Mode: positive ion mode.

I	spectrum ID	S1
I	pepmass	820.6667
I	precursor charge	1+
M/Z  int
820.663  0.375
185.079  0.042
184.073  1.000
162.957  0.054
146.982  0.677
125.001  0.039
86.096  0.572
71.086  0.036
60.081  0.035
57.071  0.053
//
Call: Fragments with one fitting formula: 86.096 C5H12N+, 57.071 C4H9+. Formula: undetermined. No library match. RT = 6.5 min

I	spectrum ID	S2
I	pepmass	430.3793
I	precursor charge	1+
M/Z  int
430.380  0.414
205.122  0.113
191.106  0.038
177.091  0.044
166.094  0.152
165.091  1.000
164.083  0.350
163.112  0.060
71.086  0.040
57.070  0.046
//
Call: Formula: undetermined. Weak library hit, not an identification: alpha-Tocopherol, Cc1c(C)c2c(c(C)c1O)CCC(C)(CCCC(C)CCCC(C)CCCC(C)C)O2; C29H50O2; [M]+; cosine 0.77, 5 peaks. RT = 6.7 min

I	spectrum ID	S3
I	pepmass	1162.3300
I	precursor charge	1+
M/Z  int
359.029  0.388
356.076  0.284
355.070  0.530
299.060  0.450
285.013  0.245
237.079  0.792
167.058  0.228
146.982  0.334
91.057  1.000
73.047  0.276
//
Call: Likely siloxane background ion. Confidence 0.95. RT = 7.6 min

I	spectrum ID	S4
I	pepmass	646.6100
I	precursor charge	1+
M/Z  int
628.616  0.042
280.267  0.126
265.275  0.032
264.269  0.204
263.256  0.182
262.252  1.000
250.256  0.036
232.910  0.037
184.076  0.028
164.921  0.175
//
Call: C42H80NO3+; most likely C42H79NO3 as [M+H]+. No structure assigned. This scan alone may not settle the call. Confidence 0.81. RT = 6.9 min.
Peaks:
262.252 = C18H32N+
264.269 = C18H34N+

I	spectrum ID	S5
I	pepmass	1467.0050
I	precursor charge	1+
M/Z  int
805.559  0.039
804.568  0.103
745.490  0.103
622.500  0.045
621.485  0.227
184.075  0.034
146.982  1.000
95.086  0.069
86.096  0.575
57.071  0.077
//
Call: Fragments with one fitting formula: 95.086 C7H11+, 86.096 C5H12N+, 57.071 C4H9+. Formula: undetermined. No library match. RT = 7.3 min

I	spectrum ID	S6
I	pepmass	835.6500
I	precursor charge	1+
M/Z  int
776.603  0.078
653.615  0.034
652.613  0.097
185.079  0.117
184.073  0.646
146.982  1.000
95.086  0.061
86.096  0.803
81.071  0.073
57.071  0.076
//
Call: Fragments with one fitting formula: 95.086 C7H11+, 86.096 C5H12N+, 81.071 C6H9+, 57.071 C4H9+. Formula: undetermined. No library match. RT = 6.9 min

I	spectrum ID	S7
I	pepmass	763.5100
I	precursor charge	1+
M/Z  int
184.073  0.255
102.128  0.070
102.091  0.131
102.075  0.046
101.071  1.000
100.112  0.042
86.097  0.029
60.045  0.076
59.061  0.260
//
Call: Fragments with one fitting formula: 102.128 C6H16N+, 101.071 C4H9N2O+, 60.045 C2H6NO+, 59.061 C2H7N2+. Formula: undetermined. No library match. RT = 7.3 min

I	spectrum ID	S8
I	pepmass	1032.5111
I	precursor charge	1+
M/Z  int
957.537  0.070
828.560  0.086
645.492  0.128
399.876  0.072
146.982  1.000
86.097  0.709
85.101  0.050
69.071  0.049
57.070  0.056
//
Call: Fragments with one fitting formula: 86.097 C5H12N+, 85.101 C6H13+, 57.070 C4H9+. Formula: undetermined. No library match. RT = 6.6 min

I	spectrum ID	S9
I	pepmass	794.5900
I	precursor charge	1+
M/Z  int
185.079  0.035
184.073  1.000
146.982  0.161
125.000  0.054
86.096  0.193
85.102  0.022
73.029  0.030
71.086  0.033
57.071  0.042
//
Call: Tentatively the lipid PC O-34:1;O3 (C42H84NO10P, [M+H]+). Confidence 0.67. RT = 6.7 min.
Peaks:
57.071 = C4H9+
86.096 = C5H12N+
125.000 = C2H6O4P+
184.073 = C5H15NO4P+

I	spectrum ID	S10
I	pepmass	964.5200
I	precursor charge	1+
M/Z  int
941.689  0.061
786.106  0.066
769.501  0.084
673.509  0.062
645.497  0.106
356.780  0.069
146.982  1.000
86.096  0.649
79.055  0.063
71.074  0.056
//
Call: Fragments with one fitting formula: 86.096 C5H12N+, 79.055 C6H7+. Formula: undetermined. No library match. RT = 7.6 min

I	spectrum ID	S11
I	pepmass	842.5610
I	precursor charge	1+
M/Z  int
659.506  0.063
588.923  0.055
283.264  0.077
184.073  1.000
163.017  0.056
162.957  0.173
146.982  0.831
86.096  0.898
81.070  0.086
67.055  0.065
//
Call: Best ion formula, uncertain: C47H82NNaO8P+. Class: Glycerophospholipids. Confidence 0.84. RT = 6.9 min.
Peaks:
67.055 = C5H7+
81.070 = C6H9+
86.096 = C5H12N+
146.982 = C2H5NaO4P+
283.264 = C18H35O2+
659.506 = C44H67O4+

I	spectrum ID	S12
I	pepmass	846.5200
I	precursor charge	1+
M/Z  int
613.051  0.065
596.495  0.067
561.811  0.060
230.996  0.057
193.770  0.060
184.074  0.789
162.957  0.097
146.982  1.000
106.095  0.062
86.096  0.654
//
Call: Fragments with one fitting formula: 86.096 C5H12N+. Formula: undetermined. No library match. RT = 7.5 min

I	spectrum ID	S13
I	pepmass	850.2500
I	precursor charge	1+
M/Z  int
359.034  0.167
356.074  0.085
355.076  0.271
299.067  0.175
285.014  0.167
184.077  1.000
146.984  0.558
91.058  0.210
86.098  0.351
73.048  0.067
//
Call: Likely siloxane background ion. Confidence 0.95. RT = 6.4 min

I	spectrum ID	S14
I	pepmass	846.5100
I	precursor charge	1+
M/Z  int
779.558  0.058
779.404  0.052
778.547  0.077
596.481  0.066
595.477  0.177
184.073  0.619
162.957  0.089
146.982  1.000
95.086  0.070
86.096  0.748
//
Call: Fragments with one fitting formula: 95.086 C7H11+, 86.096 C5H12N+. Formula: undetermined. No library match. RT = 7.1 min

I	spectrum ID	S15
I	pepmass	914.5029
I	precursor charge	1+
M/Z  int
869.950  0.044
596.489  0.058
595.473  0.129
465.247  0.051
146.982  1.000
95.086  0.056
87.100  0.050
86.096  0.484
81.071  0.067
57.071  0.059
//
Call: Fragments with one fitting formula: 95.086 C7H11+, 86.096 C5H12N+, 81.071 C6H9+, 57.071 C4H9+. Formula: undetermined. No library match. RT = 6.8 min

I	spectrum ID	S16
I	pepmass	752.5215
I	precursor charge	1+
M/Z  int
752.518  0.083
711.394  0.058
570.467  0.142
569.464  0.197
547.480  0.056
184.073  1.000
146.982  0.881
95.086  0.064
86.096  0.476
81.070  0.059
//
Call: Best ion formula, uncertain: C40H76NNaO8P+. Class: Glycerophospholipids. Confidence 0.89. RT = 7.2 min.
Peaks:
81.070 = C6H9+
86.096 = C5H12N+
95.086 = C7H11+
146.982 = C2H5NaO4P+
752.518 = C40H76NNaO8P+ (precursor)

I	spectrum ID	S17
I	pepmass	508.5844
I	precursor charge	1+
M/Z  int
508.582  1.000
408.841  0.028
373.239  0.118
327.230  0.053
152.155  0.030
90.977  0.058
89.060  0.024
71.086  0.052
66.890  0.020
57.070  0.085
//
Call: Fragments with one fitting formula: 89.060 C4H9O2+, 71.086 C5H11+, 57.070 C4H9+. Formula: undetermined. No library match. RT = 7.2 min

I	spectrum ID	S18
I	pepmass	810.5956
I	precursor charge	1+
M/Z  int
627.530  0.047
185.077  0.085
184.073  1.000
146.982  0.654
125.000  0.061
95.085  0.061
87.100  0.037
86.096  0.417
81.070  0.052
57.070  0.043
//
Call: C46H85NO8P+; most likely C46H84NO8P as [M+H]+. No structure assigned. This scan alone may not settle the call. Confidence 0.76. RT = 6.8 min.
Peaks:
57.070 = C4H9+
81.070 = C6H9+
86.096 = C5H12N+
95.085 = C7H11+
125.000 = C2H6O4P+
184.073 = C5H15NO4P+

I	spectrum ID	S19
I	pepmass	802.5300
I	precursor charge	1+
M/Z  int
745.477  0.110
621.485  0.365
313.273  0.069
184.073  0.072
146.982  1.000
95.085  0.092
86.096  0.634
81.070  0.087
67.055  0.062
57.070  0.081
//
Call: C44H78NNaO8P+; most likely C44H78NO8P as [M+Na]+. No structure assigned. Class: Glycerophospholipids. This scan alone may not settle the call. Confidence 0.77. RT = 7.6 min.
Peaks:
57.070 = C4H9+
67.055 = C5H7+
81.070 = C6H9+
86.096 = C5H12N+
95.085 = C7H11+
146.982 = C2H5NaO4P+
313.273 = C19H37O3+
745.477 = C41H71NaO8P+

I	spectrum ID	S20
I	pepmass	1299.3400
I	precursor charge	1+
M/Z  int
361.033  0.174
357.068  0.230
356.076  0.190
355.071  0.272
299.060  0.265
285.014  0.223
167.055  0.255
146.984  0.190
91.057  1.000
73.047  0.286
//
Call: Formula: undetermined. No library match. RT = 6.5 min

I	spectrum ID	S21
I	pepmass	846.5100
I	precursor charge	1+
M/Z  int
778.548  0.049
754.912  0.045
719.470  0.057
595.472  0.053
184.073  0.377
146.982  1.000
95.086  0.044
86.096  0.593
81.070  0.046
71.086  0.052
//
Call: Fragments with one fitting formula: 86.096 C5H12N+, 71.086 C5H11+. Formula: undetermined. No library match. RT = 6.6 min

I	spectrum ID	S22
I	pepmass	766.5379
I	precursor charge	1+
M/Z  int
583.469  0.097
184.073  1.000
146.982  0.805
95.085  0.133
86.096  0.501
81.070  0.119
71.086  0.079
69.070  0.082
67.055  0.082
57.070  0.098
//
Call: The ion is C43H77NO8P+. Class: Glycerophospholipids. This scan alone may not settle the call. Confidence 0.96. RT = 7.7 min.
Peaks:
57.070 = C4H9+
67.055 = C5H7+
69.070 = C5H9+
71.086 = C5H11+
81.070 = C6H9+
86.096 = C5H12N+
95.085 = C7H11+
184.073 = C5H15NO4P+

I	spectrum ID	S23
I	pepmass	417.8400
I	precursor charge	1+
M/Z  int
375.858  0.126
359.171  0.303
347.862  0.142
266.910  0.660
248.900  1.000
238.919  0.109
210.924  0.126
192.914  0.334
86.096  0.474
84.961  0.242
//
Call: Likely inorganic or metal-containing ion. Confidence 0.80. RT = 7.9 min

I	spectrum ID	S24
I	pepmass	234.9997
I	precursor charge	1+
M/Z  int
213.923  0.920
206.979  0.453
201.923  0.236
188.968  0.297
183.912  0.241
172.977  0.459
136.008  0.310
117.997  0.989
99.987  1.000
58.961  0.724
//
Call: Likely inorganic or metal-containing ion. Confidence 0.80. RT = 7.8 min

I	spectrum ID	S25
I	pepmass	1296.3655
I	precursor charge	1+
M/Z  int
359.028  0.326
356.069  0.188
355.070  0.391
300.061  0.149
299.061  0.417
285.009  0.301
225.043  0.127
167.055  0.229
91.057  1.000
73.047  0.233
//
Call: Likely siloxane background ion. Confidence 0.95. RT = 6.5 min

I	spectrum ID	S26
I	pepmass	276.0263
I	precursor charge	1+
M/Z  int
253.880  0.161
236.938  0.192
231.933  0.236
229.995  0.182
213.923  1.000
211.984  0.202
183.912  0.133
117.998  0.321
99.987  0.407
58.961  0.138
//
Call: Likely inorganic or metal-containing ion. Confidence 0.80. RT = 7.8 min

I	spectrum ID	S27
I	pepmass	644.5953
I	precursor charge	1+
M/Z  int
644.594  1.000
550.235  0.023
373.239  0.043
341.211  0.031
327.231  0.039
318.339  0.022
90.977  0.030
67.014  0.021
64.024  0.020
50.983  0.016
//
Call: The ion is C40H79NNaO3+. This ion alone may not settle the call. RT = 6.5 min

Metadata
Organism: Homo sapiens
Instrument: Q Exactive
Preparation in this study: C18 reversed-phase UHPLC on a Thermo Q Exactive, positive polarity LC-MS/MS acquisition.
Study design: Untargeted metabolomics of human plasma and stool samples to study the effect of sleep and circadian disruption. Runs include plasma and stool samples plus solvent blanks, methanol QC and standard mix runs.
Material: blood plasma
Method: C18 RP-UHPLC, positive mode, Q Exactive
Project: ONR HumanStudy
